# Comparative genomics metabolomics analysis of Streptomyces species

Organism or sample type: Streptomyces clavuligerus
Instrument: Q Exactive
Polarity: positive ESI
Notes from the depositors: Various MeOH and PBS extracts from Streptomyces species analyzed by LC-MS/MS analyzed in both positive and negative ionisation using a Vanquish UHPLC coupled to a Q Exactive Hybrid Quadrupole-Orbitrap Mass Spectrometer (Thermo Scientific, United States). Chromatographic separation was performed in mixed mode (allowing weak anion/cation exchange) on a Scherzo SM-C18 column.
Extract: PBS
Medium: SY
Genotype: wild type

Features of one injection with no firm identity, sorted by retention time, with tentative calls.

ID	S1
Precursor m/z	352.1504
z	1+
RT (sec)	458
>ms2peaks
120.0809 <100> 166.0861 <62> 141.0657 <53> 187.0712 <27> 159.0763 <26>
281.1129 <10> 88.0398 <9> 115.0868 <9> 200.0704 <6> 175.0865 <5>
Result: [M+H]+ of C16H21N3O6; a weak lead is Ala-Asp-Phe, CC(N)C(=O)NC(CC(=O)O)C(=O)NC(Cc1ccccc1)C(=O)O or something close to it. Confidence 0.66.
Ranked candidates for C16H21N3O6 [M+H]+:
Ala-Asp-Phe, CC(N)C(=O)NC(CC(=O)O)C(=O)NC(Cc1ccccc1)C(=O)O: 0.66
none of these: 0.34
Annotated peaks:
m/z 281.1129 C13H17N2O5+ (loss of C3H5NO)
m/z 200.0704 C12H10NO2+
m/z 187.0712 C7H11N2O4+
m/z 175.0865 C10H11N2O+
m/z 166.0861 C9H12NO2+
m/z 159.0763 C6H11N2O3+
m/z 141.0657 C6H9N2O2+
m/z 120.0809 C8H10N+
m/z 115.0868 C5H11N2O+
m/z 88.0398 C3H6NO2+

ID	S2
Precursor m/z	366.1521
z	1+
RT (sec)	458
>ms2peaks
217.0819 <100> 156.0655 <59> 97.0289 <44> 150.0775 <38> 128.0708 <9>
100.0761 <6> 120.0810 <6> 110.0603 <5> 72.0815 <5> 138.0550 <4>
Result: Low-mass fragments fit 156.0655 C7H10NO3+, 150.0775 C6H8N5+, 128.0708 C6H10NO2+, 120.0810 C8H10N+, 110.0603 C6H8NO+, 100.0761 C5H10NO+, 97.0289 C5H5O2+.

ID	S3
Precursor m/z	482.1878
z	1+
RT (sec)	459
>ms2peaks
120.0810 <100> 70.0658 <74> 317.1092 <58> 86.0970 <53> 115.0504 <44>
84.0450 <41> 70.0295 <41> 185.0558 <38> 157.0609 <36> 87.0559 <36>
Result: Low-mass fragments fit 157.0609 C6H9N2O3+, 120.0810 C8H10N+, 115.0504 C4H7N2O2+, 87.0559 C3H7N2O+, 86.0970 C5H12N+, 84.0450 C4H6NO+.

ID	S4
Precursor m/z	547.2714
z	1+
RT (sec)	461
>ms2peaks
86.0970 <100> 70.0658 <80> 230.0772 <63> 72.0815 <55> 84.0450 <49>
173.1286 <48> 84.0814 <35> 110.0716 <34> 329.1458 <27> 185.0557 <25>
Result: Low-mass fragments fit 173.1286 C8H17N2O2+, 110.0716 C5H8N3+, 86.0970 C5H12N+, 84.0814 C5H10N+, 84.0450 C4H6NO+.

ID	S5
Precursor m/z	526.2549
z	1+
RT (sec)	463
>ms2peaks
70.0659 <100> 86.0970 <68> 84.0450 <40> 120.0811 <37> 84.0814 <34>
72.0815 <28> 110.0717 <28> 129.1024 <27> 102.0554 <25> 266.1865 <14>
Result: Low-mass fragments fit 129.1024 C6H13N2O+, 120.0811 C8H10N+, 110.0717 C5H8N3+, 102.0554 C4H8NO2+, 86.0970 C5H12N+, 84.0814 C5H10N+, 84.0450 C4H6NO+.

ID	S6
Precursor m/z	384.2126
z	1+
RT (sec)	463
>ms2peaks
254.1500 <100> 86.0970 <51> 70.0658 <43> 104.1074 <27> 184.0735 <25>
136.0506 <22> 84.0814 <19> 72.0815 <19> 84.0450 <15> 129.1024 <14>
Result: Tentative composition C18H30N3O6+. Confidence 0.59.
Annotated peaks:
m/z 254.1500 C12H20N3O3+
m/z 184.0735 C9H12O4+•
m/z 136.0506 C6H6N3O+
m/z 129.1024 C6H13N2O+
m/z 104.1074 C5H14NO+
m/z 86.0970 C5H12N+
m/z 84.0814 C5H10N+
m/z 84.0450 C4H6NO+
m/z 72.0815 C4H10N+
m/z 70.0658 C4H8N+

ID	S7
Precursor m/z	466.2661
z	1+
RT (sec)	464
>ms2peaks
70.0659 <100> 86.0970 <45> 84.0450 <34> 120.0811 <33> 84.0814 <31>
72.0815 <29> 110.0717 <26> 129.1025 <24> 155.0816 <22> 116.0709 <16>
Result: Low-mass fragments fit 155.0816 C7H11N2O2+, 129.1025 C6H13N2O+, 120.0811 C8H10N+, 116.0709 C5H10NO2+, 110.0717 C5H8N3+, 86.0970 C5H12N+, 84.0814 C5H10N+, 84.0450 C4H6NO+.

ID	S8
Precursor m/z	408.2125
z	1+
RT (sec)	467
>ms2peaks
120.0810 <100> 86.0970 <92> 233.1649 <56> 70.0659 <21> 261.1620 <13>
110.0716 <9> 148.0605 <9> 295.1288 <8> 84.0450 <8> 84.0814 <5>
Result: C20H30N3O6+; most likely C20H29N3O6 as [M+H]+. No structure assigned. Likely class: Polypeptides. Confidence 0.98.
Ranked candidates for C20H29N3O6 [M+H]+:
Leu-Phe-Glu, CC(C)CC(N)C(=O)NC(Cc1ccccc1)C(=O)NC(CCC(=O)O)C(=O)O: 0.28
Ile-Phe-Glu, CCC(C)C(N)C(=O)NC(Cc1ccccc1)C(=O)NC(CCC(=O)O)C(=O)O: 0.17
none of these: 0.55
Annotated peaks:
m/z 295.1288 C14H19N2O5+
m/z 233.1649 C14H21N2O+
m/z 148.0605 C5H10NO4+
m/z 120.0810 C8H10N+
m/z 110.0716 C5H8N3+
m/z 86.0970 C5H12N+
m/z 84.0814 C5H10N+
m/z 84.0450 C4H6NO+
m/z 70.0659 C4H8N+

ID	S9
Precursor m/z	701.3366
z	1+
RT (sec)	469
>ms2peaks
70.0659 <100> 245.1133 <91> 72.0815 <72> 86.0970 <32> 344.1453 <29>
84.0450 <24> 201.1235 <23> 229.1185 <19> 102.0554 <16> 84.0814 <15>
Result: Low-mass fragments fit 102.0554 C4H8NO2+, 86.0970 C5H12N+, 84.0814 C5H10N+, 84.0450 C4H6NO+.

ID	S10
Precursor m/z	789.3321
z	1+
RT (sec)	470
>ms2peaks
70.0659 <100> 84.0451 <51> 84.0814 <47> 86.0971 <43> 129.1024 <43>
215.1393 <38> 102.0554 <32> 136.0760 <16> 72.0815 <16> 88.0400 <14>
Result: Low-mass fragments fit 136.0760 C8H10NO+, 129.1024 C6H13N2O+, 102.0554 C4H8NO2+, 88.0400 C3H6NO2+, 86.0971 C5H12N+, 84.0814 C5H10N+, 84.0451 C4H6NO+.

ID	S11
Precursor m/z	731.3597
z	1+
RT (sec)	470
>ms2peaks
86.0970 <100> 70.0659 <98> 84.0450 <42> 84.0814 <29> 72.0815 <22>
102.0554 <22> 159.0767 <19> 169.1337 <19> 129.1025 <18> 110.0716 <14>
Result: Tentative composition C30H51N8O13+. Confidence 0.61.
Annotated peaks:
m/z 169.1337 C9H17N2O+
m/z 159.0767 C6H11N2O3+
m/z 129.1025 C6H13N2O+
m/z 110.0716 C5H8N3+
m/z 102.0554 C4H8NO2+
m/z 86.0970 C5H12N+
m/z 84.0814 C5H10N+
m/z 84.0450 C4H6NO+
m/z 72.0815 C4H10N+
m/z 70.0659 C4H8N+

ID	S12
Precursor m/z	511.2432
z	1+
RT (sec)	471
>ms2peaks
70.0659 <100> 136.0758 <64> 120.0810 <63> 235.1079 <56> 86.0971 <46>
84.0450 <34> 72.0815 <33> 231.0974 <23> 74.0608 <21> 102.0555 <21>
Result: Low-mass fragments fit 136.0758 C8H10NO+, 120.0810 C8H10N+, 102.0555 C4H8NO2+, 86.0971 C5H12N+, 84.0450 C4H6NO+.

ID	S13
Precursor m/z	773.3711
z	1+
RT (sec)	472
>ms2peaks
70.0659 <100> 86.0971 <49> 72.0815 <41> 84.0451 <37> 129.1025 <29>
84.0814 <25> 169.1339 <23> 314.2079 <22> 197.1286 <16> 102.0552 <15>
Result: Low-mass fragments fit 169.1339 C9H17N2O+, 129.1025 C6H13N2O+, 102.0552 C4H8NO2+, 86.0971 C5H12N+, 84.0814 C5H10N+, 84.0451 C4H6NO+.

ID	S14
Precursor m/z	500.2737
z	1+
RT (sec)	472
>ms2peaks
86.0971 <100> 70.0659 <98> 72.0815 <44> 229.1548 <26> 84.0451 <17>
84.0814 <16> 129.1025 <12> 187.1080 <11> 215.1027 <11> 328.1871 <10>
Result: Tentative composition C22H38N5O8+. Confidence 0.54.
Annotated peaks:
m/z 328.1871 C15H26N3O5+
m/z 229.1548 C11H21N2O3+
m/z 215.1027 C9H15N2O4+
m/z 187.1080 C8H15N2O3+
m/z 129.1025 C6H13N2O+
m/z 86.0971 C5H12N+
m/z 84.0814 C5H10N+
m/z 84.0451 C4H6NO+
m/z 72.0815 C4H10N+
m/z 70.0659 C4H8N+

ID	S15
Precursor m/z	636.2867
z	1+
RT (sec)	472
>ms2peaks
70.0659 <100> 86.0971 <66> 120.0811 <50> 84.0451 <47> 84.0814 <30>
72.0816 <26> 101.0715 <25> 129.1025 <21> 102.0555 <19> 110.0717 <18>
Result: Low-mass fragments fit 129.1025 C6H13N2O+, 120.0811 C8H10N+, 110.0717 C5H8N3+, 102.0555 C4H8NO2+, 101.0715 C4H9N2O+, 86.0971 C5H12N+, 84.0814 C5H10N+, 84.0451 C4H6NO+.

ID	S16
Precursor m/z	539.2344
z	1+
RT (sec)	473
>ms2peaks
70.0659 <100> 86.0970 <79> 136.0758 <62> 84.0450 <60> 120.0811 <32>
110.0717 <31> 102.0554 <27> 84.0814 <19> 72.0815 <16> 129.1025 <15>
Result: Tentative composition C24H35N4O10+. Confidence 0.57.
Annotated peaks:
m/z 136.0758 C8H10NO+
m/z 129.1025 C6H13N2O+
m/z 120.0811 C8H10N+
m/z 110.0717 C5H8N3+
m/z 102.0554 C4H8NO2+
m/z 86.0970 C5H12N+
m/z 84.0814 C5H10N+
m/z 84.0450 C4H6NO+
m/z 72.0815 C4H10N+
m/z 70.0659 C4H8N+

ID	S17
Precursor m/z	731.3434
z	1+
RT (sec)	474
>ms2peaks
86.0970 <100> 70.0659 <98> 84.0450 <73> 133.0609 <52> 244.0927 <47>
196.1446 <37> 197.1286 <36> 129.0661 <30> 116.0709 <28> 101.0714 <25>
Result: Low-mass fragments fit 129.0661 C5H9N2O2+, 116.0709 C5H10NO2+, 101.0714 C4H9N2O+, 86.0970 C5H12N+, 84.0450 C4H6NO+.

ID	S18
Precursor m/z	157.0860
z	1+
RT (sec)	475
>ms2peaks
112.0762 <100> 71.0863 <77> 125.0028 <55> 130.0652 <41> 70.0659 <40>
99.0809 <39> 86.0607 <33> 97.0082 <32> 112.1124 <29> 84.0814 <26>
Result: Neutral losses: C3H2O3 to 71.0863. Low-mass fragments fit 112.0762 C6H10NO+, 99.0809 C6H11O+, 86.0607 C4H8NO+, 84.0814 C5H10N+.

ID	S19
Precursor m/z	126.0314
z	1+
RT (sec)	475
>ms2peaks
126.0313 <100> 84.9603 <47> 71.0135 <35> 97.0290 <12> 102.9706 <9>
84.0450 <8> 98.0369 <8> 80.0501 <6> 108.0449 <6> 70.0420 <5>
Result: Neutral losses: CO to 98.0369. Low-mass fragments fit 97.0290 C5H5O2+.

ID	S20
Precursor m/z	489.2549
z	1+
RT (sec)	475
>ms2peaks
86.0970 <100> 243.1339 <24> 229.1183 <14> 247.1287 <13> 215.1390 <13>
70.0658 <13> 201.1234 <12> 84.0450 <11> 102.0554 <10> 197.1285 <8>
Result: C21H37N4O9+; most likely C21H36N4O9 as [M+H]+. No structure assigned. Confidence 0.90.
Annotated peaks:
m/z 247.1287 C10H19N2O5+
m/z 243.1339 C11H19N2O4+
m/z 229.1183 C10H17N2O4+
m/z 215.1390 C10H19N2O3+
m/z 201.1234 C9H17N2O3+
m/z 197.1285 C10H17N2O2+
m/z 102.0554 C4H8NO2+
m/z 86.0970 C5H12N+
m/z 84.0450 C4H6NO+
m/z 70.0658 C4H8N+

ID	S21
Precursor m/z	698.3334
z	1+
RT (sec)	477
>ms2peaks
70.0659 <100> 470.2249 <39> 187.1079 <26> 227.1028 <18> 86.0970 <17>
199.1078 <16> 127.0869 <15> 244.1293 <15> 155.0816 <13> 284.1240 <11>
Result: Low-mass fragments fit 155.0816 C7H11N2O2+, 127.0869 C6H11N2O+, 86.0970 C5H12N+.

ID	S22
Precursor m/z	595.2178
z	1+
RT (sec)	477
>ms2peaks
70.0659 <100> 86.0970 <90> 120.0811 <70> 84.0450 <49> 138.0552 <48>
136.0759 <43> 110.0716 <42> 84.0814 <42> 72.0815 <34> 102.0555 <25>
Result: Low-mass fragments fit 138.0552 C7H8NO2+, 136.0759 C8H10NO+, 120.0811 C8H10N+, 110.0716 C5H8N3+, 102.0555 C4H8NO2+, 86.0970 C5H12N+, 84.0814 C5H10N+, 84.0450 C4H6NO+.

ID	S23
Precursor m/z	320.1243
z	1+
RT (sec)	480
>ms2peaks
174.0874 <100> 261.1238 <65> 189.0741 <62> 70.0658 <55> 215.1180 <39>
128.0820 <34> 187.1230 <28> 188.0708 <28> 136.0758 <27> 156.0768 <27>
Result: Tentative composition C15H18N3O5+. Confidence 0.59.
Ranked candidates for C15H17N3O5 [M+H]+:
aspartyltryptophan, NC(CC(=O)O)C(=O)NC(Cc1c[nH]c2ccccc12)C(=O)O: 0.21
Tryptophyl-Aspartate, NC(Cc1c[nH]c2ccccc12)C(=O)NC(CC(=O)O)C(=O)O: 0.09
none of these: 0.70
Annotated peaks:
m/z 261.1238 C14H17N2O3+ (loss of CHNO2)
m/z 215.1180 C13H15N2O+
m/z 188.0708 C11H10NO2+
m/z 187.1230 C12H15N2+
m/z 174.0874 C6H12N3O3+
m/z 156.0768 C6H10N3O2+
m/z 136.0758 C8H10NO+
m/z 128.0820 C5H10N3O+
m/z 70.0658 C4H8N+

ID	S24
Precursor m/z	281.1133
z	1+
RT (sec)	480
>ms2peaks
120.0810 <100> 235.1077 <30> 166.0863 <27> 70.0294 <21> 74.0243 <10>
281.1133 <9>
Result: [M+H]+ of C13H16N2O5; best candidate, uncertain: beta-aspartyl-phenylalanine, NC(CC(=O)NC(Cc1ccccc1)C(=O)O)C(=O)O. Confidence 0.62.
Ranked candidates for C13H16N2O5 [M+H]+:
beta-aspartyl-phenylalanine, NC(CC(=O)NC(Cc1ccccc1)C(=O)O)C(=O)O: 0.62
Asp-Phe, NC(CC(=O)O)C(=O)NC(Cc1ccccc1)C(=O)O: 0.05
none of these: 0.33
Annotated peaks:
m/z 281.1133 C13H17N2O5+ (precursor)
m/z 235.1077 C12H15N2O3+ (loss of CH2O2)
m/z 166.0863 C9H12NO2+
m/z 120.0810 C8H10N+
m/z 74.0243 C2H4NO2+
m/z 70.0294 C3H4NO+

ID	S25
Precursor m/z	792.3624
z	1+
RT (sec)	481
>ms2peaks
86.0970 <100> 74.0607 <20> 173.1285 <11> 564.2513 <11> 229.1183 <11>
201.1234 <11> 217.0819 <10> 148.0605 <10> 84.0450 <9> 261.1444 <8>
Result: Low-mass fragments fit 173.1285 C8H17N2O2+, 148.0605 C5H10NO4+, 86.0970 C5H12N+, 84.0450 C4H6NO+.

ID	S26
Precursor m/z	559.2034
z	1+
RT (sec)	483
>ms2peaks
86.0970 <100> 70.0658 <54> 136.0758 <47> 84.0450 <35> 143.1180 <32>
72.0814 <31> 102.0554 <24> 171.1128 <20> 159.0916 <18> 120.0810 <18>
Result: Low-mass fragments fit 171.1128 C8H15N2O2+, 159.0916 C10H11N2+, 143.1180 C7H15N2O+, 136.0758 C8H10NO+, 120.0810 C8H10N+, 102.0554 C4H8NO2+, 86.0970 C5H12N+, 84.0450 C4H6NO+, 72.0814 C4H10N+.

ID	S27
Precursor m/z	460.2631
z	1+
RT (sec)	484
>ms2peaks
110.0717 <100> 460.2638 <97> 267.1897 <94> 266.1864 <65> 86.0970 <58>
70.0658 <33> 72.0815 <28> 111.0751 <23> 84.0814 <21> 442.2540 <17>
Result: Tentative composition C25H38N3O3S+. Confidence 0.59.
Annotated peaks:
m/z 460.2638 C25H38N3O3S+ (precursor)
m/z 442.2540 C25H36N3O2S+ (loss of H2O)
m/z 267.1897 C15H27N2S+
m/z 266.1864 C14H24N3O2+
m/z 110.0717 C5H8N3+
m/z 86.0970 C5H12N+
m/z 84.0814 C5H10N+
m/z 72.0815 C4H10N+
m/z 70.0658 C4H8N+

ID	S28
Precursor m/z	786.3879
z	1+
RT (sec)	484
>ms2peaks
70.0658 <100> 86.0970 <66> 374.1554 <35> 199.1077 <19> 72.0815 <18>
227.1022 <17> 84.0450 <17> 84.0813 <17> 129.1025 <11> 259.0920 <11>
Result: Low-mass fragments fit 129.1025 C6H13N2O+, 86.0970 C5H12N+, 84.0813 C5H10N+, 84.0450 C4H6NO+.

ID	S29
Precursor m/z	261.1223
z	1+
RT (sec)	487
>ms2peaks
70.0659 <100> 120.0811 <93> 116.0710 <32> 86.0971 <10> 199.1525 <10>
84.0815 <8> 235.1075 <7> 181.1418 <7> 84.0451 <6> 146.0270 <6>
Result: [M+H]+ of C14H16N2O3; a weak lead is cyclo(tyrosyl-prolyl), O=C1NC(Cc2ccc(O)cc2)C(=O)N2CCCC12 or something close to it. Confidence 0.69.
Ranked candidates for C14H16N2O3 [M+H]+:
cyclo(tyrosyl-prolyl), O=C1NC(Cc2ccc(O)cc2)C(=O)N2CCCC12: 0.69
cyclo(-L-Phe-D-6-Hyp), O=C1C(Cc2ccccc2)N=C(O)C2(O)CCCN12: 0.08
3S-hydroxylcyclo(S-Pro-S-Phe), O=C1NC(Cc2ccccc2)C(=O)N2C(O)CCC12: 0.07
cyclo(Phe-4-Hyp), O=C1C(Cc2ccccc2)N=C(O)C2CC(O)CN12: 0.04
none of these: 0.12
Annotated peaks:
m/z 235.1075 C12H15N2O3+ (loss of C2H2)
m/z 120.0811 C8H10N+
m/z 116.0710 C5H10NO2+
m/z 86.0971 C5H12N+
m/z 84.0815 C5H10N+
m/z 84.0451 C4H6NO+
m/z 70.0659 C4H8N+

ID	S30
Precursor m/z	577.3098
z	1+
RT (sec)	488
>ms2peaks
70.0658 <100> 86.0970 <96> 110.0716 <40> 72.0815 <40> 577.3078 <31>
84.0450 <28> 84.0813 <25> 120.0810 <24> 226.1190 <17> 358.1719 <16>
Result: Low-mass fragments fit 120.0810 C8H10N+, 110.0716 C5H8N3+, 86.0970 C5H12N+, 84.0813 C5H10N+, 84.0450 C4H6NO+.
